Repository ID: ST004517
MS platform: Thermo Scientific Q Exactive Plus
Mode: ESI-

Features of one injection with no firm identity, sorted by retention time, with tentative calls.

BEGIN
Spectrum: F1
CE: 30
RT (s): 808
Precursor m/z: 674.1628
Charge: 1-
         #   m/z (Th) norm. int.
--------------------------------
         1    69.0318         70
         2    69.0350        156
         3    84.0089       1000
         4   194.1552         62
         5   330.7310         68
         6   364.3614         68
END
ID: No confident formula. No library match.

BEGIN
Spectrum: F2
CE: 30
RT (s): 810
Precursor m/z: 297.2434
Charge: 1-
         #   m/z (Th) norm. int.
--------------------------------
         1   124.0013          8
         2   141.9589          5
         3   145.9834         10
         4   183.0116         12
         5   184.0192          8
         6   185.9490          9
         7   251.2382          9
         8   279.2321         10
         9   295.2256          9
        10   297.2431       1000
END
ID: Ion formula C18H33O3-; adduct and structure open.

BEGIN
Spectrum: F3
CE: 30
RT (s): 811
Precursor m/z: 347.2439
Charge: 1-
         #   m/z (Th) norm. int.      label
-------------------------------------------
         1    60.0006         10
         2    72.9931        128   C2HO3-
         3    75.0085         19  C2H3O3-
         4   101.0242        230  C4H5O3-
         5   116.9298          9
         6   155.1442        130 C10H19O- loss of C8H16O5
         7   157.1591         11 C10H21O- loss of C8H14O5
         8   266.0849         10
         9   285.2817         13
        10   303.2330         12
        11   347.2439       1000 precursor
END
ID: [M-H]- of C18H36O6; probably 2-[2-[2-(2-decoxyethoxy)ethoxy]ethoxy]acetic acid, CCCCCCCCCCOCCOCCOCCOCC(=O)O or a near isomer. Confidence 0.71.
Chance of each structure for C18H36O6 [M-H]-: 2-[2-[2-(2-decoxyethoxy)ethoxy]ethoxy]acetic acid, CCCCCCCCCCOCCOCCOCCOCC(=O)O (0.71); something else (0.29)
